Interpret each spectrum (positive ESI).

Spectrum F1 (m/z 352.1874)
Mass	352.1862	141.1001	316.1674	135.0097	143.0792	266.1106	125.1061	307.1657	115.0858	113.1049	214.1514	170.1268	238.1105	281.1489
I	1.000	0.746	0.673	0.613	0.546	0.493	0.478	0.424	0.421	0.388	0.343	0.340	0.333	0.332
Losses from the precursor: CH3NO to 307.1657. By mass alone: 170.1268 C8H16N3O+, 125.1061 C7H13N2+, 115.0858 C5H11N2O+. It comes off at 13.8 min. CE 26.

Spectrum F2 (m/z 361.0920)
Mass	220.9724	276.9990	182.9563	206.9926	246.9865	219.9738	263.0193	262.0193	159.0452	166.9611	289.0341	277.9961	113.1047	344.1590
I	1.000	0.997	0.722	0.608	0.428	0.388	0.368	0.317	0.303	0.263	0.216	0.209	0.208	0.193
Not annotated. It comes off at 11.8 min. CE 26.

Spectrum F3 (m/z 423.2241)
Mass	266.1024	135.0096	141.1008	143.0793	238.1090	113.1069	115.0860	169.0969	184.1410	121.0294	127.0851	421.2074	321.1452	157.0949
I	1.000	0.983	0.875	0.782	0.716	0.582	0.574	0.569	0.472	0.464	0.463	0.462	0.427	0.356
By mass alone: 141.1008 C7H13N2O+, 127.0851 C6H11N2O+. It comes off at 10.2 min. CE 31.

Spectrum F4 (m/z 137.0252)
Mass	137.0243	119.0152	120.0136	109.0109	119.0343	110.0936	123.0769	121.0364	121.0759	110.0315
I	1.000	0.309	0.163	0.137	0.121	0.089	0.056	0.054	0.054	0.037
Best ion formula, uncertain: C4H9O3S+. This scan alone may not settle the call. It comes off at 11.7 min. CE 8.5.

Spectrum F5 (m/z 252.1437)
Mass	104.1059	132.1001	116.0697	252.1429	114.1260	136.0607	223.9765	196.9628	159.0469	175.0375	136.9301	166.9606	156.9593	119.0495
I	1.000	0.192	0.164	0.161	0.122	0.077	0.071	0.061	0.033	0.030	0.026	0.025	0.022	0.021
By mass alone: 136.0607 C5H6N5+, 116.0697 C5H10NO2+, 104.1059 C5H14NO+. Commonly read as 104.1059 (choline), though other structures fit. Candidate ion formulas, none certain: C11H18N5O2+ (score 0.18, explains 37%). It comes off at 13.2 min. CE 18.

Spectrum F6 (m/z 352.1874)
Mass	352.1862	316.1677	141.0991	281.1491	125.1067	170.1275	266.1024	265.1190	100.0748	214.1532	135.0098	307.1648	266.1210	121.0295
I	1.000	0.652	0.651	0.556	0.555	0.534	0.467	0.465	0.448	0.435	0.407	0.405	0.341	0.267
Losses from the precursor: CH3NO to 307.1648. By mass alone: 170.1275 C8H16N3O+, 100.0748 C5H10NO+. It comes off at 10.5 min. CE 26.

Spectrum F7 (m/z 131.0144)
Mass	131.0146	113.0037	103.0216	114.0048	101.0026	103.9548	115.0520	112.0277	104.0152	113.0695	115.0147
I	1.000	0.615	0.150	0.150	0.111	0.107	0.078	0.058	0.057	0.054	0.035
Losses from the precursor: H2O to 113.0037. It comes off at 11.2 min. CE 8.

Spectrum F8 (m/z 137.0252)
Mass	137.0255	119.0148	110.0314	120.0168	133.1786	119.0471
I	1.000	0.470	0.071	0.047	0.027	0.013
Ion C4H9O3S+, likely [M+H]+ of C4H8O3S; structure open. Confidence 0.80. It comes off at 13.2 min. CE 8.5.
Peak formulas, by exact mass: 119.0148 C4H7O2S+; 137.0255 precursor

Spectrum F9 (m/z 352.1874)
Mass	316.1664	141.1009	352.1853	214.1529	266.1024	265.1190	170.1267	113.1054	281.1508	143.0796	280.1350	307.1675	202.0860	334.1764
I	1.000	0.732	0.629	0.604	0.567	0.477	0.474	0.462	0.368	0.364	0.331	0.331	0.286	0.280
Losses from the precursor: H2O to 334.1764, 2 H2O to 316.1664. Candidate ion formulas, none certain: C14H30N3O5S+ (score 0.80, explains 68%). If right, neutral C14H29N3O5S, [M+H]+. Under C14H30N3O5S+: fragments: 334.1764 C14H28N3O4S+, 316.1664 C14H26N3O3S+, 281.1508 C11H25N2O4S+, 266.1024 C10H20NO5S+, 265.1190 C10H21N2O4S+, 214.1529 C10H20N3O2+, 170.1267 C8H16N3O+, 143.0796 C6H11N2O2+, 141.1009 C7H13N2O+, 113.1054 C6H13N2+. It comes off at 13.1 min. CE 26.

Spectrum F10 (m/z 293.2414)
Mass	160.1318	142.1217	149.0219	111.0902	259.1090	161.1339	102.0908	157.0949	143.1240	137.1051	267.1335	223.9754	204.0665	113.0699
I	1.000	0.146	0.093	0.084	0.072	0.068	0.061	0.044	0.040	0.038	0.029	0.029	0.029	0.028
[M+H]+ of C14H32N2O4; probably Edetol, CC(O)CN(CCN(CC(C)O)CC(C)O)CC(C)O or a near isomer. Likely class: Organonitrogen compounds. Confidence 0.89. It comes off at 9.9 min. CE 21.
Peak formulas, by exact mass: 102.0908 C5H12NO+; 111.0902 C6H11N2+; 142.1217 C8H16NO+; 157.0949 C7H13N2O2+; 160.1318 C8H18NO2+
Ranked candidates for C14H32N2O4 [M+H]+: Edetol, CC(O)CN(CCN(CC(C)O)CC(C)O)CC(C)O (49%); not listed (51%)

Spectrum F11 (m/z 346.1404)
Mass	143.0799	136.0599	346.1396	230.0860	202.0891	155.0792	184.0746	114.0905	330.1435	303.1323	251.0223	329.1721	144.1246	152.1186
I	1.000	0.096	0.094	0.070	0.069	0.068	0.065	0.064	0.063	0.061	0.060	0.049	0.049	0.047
By mass alone: 143.0799 C6H11N2O2+, 114.0905 C6H12NO+. It comes off at 13.2 min. CE 25.

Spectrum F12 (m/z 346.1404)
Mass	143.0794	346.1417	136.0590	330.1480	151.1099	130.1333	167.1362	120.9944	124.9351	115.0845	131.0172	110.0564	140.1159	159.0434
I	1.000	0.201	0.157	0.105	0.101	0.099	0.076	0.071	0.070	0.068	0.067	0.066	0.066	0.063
By mass alone: 151.1099 C10H15O+. It comes off at 10.6 min. CE 25.

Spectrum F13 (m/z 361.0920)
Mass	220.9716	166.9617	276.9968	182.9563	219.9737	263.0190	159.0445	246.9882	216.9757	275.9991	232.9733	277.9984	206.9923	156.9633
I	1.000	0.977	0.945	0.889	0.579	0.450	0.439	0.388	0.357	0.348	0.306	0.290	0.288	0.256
Not annotated. It comes off at 13.8 min. CE 26.

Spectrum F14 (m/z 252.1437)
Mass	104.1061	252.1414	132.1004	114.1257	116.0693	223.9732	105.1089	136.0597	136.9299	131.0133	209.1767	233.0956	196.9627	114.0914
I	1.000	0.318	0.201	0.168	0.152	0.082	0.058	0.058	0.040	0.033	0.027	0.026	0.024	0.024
By mass alone: 132.1004 C6H14NO2+, 116.0693 C5H10NO2+, 104.1061 C5H14NO+. Commonly read as 104.1061 (choline), though other structures fit. It comes off at 13.6 min. CE 18.

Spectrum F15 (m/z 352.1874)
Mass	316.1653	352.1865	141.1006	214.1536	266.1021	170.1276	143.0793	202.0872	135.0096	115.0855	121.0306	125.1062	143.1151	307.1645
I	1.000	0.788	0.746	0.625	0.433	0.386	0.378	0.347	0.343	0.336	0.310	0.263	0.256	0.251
Losses from the precursor: 2 H2O to 316.1653, CH3NO to 307.1645. By mass alone: 170.1276 C8H16N3O+, 141.1006 C7H13N2O+, 125.1062 C7H13N2+, 115.0855 C5H11N2O+. It comes off at 10.8 min. CE 26.

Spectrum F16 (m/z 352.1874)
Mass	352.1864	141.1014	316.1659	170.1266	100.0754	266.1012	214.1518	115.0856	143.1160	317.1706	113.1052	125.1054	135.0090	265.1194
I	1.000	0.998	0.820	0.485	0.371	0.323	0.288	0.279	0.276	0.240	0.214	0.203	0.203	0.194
Losses from the precursor: 2 H2O to 316.1659. By mass alone: 115.0856 C5H11N2O+. It comes off at 12.2 min. CE 26.

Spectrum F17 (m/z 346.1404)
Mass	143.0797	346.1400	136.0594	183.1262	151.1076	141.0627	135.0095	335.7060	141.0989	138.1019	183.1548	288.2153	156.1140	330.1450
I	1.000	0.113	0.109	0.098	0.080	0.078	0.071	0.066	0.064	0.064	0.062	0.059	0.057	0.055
By mass alone: 143.0797 C6H11N2O2+. It comes off at 12.5 min. CE 25.

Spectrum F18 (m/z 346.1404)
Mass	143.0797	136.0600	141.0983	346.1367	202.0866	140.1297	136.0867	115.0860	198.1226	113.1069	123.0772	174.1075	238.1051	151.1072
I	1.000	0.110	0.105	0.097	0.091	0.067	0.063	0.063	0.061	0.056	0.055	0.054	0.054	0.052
By mass alone: 143.0797 C6H11N2O2+, 136.0600 C5H6N5+. It comes off at 14.0 min. CE 25.

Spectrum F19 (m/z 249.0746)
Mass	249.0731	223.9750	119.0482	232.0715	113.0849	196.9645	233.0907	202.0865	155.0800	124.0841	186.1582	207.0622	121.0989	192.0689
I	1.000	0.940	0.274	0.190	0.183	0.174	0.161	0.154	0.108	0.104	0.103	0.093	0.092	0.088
By mass alone: 155.0800 C7H11N2O2+. It comes off at 10.7 min. CE 17.

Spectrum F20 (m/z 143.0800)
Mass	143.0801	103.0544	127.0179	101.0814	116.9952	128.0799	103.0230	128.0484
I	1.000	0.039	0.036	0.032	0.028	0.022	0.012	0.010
Best ion formula, uncertain: C6H11N2O2+. May be an in-source fragment. It comes off at 13.5 min. CE 9.

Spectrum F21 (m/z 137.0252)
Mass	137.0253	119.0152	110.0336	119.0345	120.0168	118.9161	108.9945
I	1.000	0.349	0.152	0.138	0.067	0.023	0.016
Best ion formula, uncertain: C4H9O3S+. This scan alone may not settle the call. It comes off at 10.7 min. CE 8.5.

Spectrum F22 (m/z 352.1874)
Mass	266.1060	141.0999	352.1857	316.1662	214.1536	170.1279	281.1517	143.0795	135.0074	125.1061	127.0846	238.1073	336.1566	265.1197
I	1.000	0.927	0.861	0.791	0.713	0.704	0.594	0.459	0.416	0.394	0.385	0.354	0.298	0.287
Losses from the precursor: 2 H2O to 316.1662. By mass alone: 125.1061 C7H13N2+. It comes off at 11.6 min. CE 26.

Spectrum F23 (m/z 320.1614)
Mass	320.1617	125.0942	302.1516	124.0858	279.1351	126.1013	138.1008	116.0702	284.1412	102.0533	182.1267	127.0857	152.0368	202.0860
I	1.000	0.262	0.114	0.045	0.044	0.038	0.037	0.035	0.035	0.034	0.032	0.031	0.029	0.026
By mass alone: 138.1008 C7H12N3+, 127.0857 C6H11N2O+, 126.1013 C6H12N3+, 124.0858 C6H10N3+. It comes off at 10.9 min. CE 23.

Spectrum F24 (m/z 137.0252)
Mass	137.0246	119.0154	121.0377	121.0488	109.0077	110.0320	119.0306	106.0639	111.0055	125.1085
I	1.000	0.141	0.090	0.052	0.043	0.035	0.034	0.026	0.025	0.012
Losses from the precursor: H2O to 119.0154. It comes off at 10.2 min. CE 8.5.

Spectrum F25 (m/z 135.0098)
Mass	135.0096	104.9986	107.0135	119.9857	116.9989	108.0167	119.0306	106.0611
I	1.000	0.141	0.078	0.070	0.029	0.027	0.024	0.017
Best ion formula, uncertain: C4H7O3S+. May be an in-source fragment. Confidence 0.79. It comes off at 10.7 min. CE 8.
Peak formulas, by exact mass: 104.9986 C3H5O2S+; 116.9989 C4H5O2S+; 135.0096 precursor

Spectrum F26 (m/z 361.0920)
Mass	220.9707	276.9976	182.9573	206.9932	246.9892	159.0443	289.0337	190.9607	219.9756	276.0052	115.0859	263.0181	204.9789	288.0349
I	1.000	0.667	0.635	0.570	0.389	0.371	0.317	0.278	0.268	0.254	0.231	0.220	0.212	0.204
By mass alone: 115.0859 C5H11N2O+. It comes off at 12.7 min. CE 26.

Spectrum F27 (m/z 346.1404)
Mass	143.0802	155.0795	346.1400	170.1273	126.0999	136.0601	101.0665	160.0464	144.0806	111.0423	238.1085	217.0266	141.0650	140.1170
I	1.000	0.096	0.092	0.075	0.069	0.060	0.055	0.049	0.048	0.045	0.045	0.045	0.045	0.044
By mass alone: 170.1273 C8H16N3O+, 143.0802 C6H11N2O2+, 136.0601 C5H6N5+. Candidate ion formulas, none certain: C14H24N3O5S+ (score 0.11, explains 40%). It comes off at 11.6 min. CE 25.

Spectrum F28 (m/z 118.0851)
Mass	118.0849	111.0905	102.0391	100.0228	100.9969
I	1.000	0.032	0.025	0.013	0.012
Best ion formula, uncertain: C5H12NO2+. This scan alone may not settle the call. It comes off at 10.6 min. CE 7.

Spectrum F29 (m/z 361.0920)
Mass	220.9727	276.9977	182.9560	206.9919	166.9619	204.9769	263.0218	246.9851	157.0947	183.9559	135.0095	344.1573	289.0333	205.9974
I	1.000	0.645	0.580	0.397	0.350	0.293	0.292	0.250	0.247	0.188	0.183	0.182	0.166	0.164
Not annotated. It comes off at 13.1 min. CE 26.

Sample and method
Organism: Homo sapiens
Mass spectrometer: Agilent 6550 QTOF
Material: follicular fluid
Clinical group: unexplained infertility
Method: HILIC positive mode
This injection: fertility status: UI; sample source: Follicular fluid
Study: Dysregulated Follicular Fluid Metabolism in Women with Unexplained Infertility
